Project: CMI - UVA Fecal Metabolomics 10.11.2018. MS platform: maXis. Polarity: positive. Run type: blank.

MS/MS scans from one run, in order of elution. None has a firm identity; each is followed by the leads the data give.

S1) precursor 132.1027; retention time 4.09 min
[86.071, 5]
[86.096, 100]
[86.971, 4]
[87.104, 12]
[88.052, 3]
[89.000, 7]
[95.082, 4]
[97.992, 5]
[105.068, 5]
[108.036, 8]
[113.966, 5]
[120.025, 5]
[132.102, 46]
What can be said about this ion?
[M+H]+ of C6H13NO2; a weak lead is Leucine, CC(C)CC(N)C(=O)O or something close to it. Class: Carboxylic acids and derivatives. This scan alone may not settle the call. Confidence 0.56.
Possible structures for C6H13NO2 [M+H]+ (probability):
- Leucine, CC(C)CC(N)C(=O)O, p=56%
- Isoleucine, CCC(C)C(N)C(=O)O, p=6%
- other, p=38%
Peak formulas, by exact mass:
- 86.096 C5H12N+ (loss of CH2O2)
- 132.102 C6H14NO2+ (precursor)

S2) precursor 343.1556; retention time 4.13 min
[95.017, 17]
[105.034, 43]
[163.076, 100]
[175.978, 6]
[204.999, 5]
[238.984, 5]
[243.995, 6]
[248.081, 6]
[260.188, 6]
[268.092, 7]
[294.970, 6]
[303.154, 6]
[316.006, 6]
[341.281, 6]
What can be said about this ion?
Likely Di(propylene glycol) dibenzoate, CC(COCC(C)OC(=O)c1ccccc1)OC(=O)c1ccccc1 or a close isomer (C20H22O5, [M+H]+). Class: Benzene and substituted derivatives. Confidence 0.74.
Possible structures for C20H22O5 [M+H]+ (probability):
- Di(propylene glycol) dibenzoate, CC(COCC(C)OC(=O)c1ccccc1)OC(=O)c1ccccc1, p=43%
- 3-(3-benzoyloxypropoxy)propyl benzoate, O=C(OCCCOCCCOC(=O)c1ccccc1)c1ccccc1, p=9%
- 2-(2-benzoyloxypropoxy)propyl benzoate, CC(COC(=O)c1ccccc1)OCC(C)OC(=O)c1ccccc1, p=8%
- other, p=40%
Peak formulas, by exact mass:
- 105.034 C7H5O+
- 163.076 C10H11O2+

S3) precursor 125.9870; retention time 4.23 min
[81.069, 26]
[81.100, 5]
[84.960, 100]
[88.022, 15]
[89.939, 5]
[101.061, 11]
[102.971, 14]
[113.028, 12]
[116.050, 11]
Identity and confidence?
Unknown.

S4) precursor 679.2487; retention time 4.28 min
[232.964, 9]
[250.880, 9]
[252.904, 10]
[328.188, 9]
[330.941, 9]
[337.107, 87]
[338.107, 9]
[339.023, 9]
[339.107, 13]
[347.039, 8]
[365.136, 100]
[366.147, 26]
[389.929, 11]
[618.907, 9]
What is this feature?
Ion formula probably C35H35N8O5S+. Confidence 0.57.
Possible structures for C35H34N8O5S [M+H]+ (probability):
- [C-]#[N+]C(=Cc1cc2c(s1)-c1ccc(N(C)CCOC(=O)NCc3ccc(COc4nc(N)nc5nc[nH]c45)cc3)cc1C2(C)C)C(=O)OC, p=20%
- COC(=O)C(C#N)=Cc1cc2c(s1)-c1ccc(N(C)CCOC(=O)NCc3ccc(COc4nc(N)nc5nc[nH]c45)cc3)cc1C2(C)C, p=10%
- other, p=70%
Peak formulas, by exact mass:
- 339.107 C20H19O3S+

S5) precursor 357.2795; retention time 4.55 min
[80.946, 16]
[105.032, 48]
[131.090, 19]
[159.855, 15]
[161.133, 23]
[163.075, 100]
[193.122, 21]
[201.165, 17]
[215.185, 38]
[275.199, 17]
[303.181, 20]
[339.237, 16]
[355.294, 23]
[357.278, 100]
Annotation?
Ion formula probably C24H37O2+.

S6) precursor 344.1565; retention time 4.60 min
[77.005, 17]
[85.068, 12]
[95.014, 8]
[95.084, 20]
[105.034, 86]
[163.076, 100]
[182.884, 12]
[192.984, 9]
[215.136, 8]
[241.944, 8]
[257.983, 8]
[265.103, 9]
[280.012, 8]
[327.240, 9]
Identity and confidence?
Fragments with one fitting formula: 95.014 C5H3O2+.

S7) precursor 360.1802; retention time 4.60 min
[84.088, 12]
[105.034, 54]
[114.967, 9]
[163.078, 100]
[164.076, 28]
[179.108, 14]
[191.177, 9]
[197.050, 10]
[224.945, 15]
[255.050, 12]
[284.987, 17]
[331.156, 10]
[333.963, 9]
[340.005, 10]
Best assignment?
Ion formula C20H26NO5+; adduct and structure open. Some main peaks are unassigned, so the spectrum may be mixed.

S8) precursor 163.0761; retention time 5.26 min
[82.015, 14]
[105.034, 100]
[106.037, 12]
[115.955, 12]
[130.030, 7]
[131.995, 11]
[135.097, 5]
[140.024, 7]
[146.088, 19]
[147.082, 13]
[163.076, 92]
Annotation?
Ion formula probably C10H11O2+. Possibly formed in the source. Confidence 0.68.
Peak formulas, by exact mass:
- 105.034 C7H5O+ (loss of C3H6O)
- 163.076 C10H11O2+ (precursor)

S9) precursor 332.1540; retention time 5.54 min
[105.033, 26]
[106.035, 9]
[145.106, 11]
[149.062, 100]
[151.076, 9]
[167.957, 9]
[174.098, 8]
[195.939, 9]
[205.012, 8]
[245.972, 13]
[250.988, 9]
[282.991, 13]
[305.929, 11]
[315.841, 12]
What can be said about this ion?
No confident match or formula.

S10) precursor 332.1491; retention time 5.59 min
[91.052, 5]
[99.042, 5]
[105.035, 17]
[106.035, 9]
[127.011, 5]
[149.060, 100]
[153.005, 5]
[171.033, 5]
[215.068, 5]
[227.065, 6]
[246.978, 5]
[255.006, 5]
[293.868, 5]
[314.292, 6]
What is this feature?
[M+NH4]+ of C18H18O5; a weak lead is Diethylene glycol dibenzoate, O=C(OCCOCCOC(=O)c1ccccc1)c1ccccc1 or something close to it. Confidence 0.51.
Possible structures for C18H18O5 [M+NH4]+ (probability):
- Diethylene glycol dibenzoate, O=C(OCCOCCOC(=O)c1ccccc1)c1ccccc1, p=26%
- other, p=74%
Peak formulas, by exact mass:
- 105.035 C7H5O+
- 149.060 C9H9O2+

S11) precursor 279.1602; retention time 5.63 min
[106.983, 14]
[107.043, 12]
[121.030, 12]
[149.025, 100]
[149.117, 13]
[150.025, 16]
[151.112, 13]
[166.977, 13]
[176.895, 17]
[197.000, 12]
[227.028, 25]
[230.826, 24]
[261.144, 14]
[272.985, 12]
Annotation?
C16H23O4+; most likely C16H22O4 as [M+H]+. No structure assigned. Some main peaks are unassigned, so the spectrum may be mixed.

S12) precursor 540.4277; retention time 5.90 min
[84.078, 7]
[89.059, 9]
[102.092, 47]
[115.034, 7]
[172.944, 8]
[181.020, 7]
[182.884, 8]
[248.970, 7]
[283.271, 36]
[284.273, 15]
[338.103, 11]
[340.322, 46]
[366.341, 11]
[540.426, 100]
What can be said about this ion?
Ion formula probably C31H58NO6+.

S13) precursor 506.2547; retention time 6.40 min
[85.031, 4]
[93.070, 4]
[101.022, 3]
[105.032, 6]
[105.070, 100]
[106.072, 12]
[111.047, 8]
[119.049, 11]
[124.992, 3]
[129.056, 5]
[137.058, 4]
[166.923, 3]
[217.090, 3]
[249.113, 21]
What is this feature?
[M+NH4]+ of C30H32O6; a weak lead is Cc1ccc(C2OCC(C3OC(c4ccc(C)cc4)OC4COC(c5ccc(C)cc5)OC43)O2)cc1 or something close to it. Confidence 0.50.
Possible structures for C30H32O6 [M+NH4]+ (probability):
- Cc1ccc(C2OCC(C3OC(c4ccc(C)cc4)OC4COC(c5ccc(C)cc5)OC43)O2)cc1, p=18%
- other, p=82%
Peak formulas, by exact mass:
- 105.032 C7H5O+
- 105.070 C8H9+
- 119.049 C8H7O+
- 129.056 C6H9O3+
- 249.113 C14H17O4+

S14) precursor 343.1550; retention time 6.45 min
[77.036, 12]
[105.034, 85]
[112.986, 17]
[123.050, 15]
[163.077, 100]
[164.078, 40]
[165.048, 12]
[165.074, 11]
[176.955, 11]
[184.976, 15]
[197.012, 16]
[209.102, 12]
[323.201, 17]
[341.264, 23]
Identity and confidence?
Likely Di(propylene glycol) dibenzoate, CC(COCC(C)OC(=O)c1ccccc1)OC(=O)c1ccccc1 or a close isomer (C20H22O5, [M+H]+).

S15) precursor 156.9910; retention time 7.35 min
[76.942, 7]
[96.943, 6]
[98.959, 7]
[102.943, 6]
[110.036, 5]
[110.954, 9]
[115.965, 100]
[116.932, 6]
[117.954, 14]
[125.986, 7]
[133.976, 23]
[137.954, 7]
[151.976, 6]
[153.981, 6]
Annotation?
Likely inorganic or metal-containing ion. Confidence 0.80.

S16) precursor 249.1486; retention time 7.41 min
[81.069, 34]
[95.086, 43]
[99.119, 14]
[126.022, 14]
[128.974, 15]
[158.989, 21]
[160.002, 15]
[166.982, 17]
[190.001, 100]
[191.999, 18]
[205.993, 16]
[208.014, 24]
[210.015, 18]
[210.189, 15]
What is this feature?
Ion formula probably C15H21O3+. Some main peaks are unassigned, so the spectrum may be mixed.

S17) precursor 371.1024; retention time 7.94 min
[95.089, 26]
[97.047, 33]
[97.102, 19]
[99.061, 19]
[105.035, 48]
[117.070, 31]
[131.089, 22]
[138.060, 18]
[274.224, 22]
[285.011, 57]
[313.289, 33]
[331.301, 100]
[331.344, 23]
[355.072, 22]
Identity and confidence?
Fragments with one fitting formula: 117.070 C9H9+, 97.102 C7H13+.

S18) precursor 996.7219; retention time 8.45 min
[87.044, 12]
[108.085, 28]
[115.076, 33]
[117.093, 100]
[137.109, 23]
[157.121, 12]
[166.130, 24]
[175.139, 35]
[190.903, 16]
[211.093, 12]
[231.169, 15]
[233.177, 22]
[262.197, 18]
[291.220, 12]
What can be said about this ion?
Fragments with one fitting formula: 115.076 C6H11O2+, 87.044 C4H7O2+.

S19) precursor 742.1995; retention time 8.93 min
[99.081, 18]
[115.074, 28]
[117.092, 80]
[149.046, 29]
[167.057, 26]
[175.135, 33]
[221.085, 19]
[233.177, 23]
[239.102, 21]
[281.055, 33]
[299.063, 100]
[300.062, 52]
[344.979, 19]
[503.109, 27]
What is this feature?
Likely siloxane background ion. Confidence 0.95.

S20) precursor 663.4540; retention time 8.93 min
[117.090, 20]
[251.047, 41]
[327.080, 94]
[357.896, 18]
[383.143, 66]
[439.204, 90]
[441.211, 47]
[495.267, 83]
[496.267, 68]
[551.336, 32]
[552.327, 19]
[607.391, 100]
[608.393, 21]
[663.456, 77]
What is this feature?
C42H64O4P+; most likely C42H63O4P as [M+H]+. No structure assigned.

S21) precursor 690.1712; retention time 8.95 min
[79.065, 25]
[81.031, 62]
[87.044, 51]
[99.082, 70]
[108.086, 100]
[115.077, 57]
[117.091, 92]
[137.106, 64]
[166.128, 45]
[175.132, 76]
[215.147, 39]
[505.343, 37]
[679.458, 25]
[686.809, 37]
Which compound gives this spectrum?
Fragments with one fitting formula: 115.077 C6H11O2+, 99.082 C6H11O+, 87.044 C4H7O2+.

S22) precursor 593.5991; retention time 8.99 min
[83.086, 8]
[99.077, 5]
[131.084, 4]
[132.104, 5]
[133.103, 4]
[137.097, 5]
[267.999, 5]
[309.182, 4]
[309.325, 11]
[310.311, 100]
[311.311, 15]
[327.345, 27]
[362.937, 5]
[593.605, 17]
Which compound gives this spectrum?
C38H77N2O2+; most likely C38H76N2O2 as [M+H]+. No structure assigned. Class: Fatty Acyls. Confidence 0.73.
Possible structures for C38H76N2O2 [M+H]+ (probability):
- CCCCCCCCCCCCCCCCCC(=O)NCCNC(=O)CCCCCCCCCCCCCCCCC, p=38%
- CC(C)CCCCCCCCCCCCCCC(=O)NCCNC(=O)CCCCCCCCCCCCCCC(C)C, p=15%
- other, p=47%
Peak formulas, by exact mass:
- 83.086 C6H11+
- 133.103 C10H13+
- 137.097 C9H13O+
- 309.325 C20H41N2+
- 310.311 C20H40NO+
- 593.605 C38H77N2O2+ (precursor)

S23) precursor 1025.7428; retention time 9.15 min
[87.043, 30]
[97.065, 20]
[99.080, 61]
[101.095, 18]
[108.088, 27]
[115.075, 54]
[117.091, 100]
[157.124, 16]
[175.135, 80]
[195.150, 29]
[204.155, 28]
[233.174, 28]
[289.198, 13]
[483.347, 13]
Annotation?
Fragments with one fitting formula: 157.124 C9H17O2+, 87.043 C4H7O2+.

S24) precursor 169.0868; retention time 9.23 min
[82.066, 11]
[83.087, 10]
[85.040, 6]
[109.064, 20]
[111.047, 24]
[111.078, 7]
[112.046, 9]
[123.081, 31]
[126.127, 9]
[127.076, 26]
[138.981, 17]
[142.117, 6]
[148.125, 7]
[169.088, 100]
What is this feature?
Mass differences fit C2H2O to 127.076, CH2O2 to 123.081, C3H2O3 to 83.087. Fragments with one fitting formula: 123.081 C8H11O+, 83.087 C6H11+.

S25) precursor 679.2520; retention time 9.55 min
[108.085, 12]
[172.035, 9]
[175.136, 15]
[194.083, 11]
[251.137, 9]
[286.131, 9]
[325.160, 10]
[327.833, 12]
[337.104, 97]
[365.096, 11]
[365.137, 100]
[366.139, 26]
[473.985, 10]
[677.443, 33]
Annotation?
Ion formula probably C36H35N6O8+. This scan alone may not settle the call. Confidence 0.74.
Peak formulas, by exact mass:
- 172.035 C5H6N3O4+
- 175.136 C12H17N+•
- 194.083 C10H12NO3+

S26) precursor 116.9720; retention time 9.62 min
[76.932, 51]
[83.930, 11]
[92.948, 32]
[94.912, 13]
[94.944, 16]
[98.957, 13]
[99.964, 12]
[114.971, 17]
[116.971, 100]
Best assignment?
Ion formula probably C2H3ClNaO2+.

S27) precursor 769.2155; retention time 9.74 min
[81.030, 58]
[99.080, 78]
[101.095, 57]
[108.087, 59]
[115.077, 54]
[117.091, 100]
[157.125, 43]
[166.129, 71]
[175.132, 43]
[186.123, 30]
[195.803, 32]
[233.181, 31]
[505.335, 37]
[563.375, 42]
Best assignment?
Fragments with one fitting formula: 115.077 C6H11O2+.
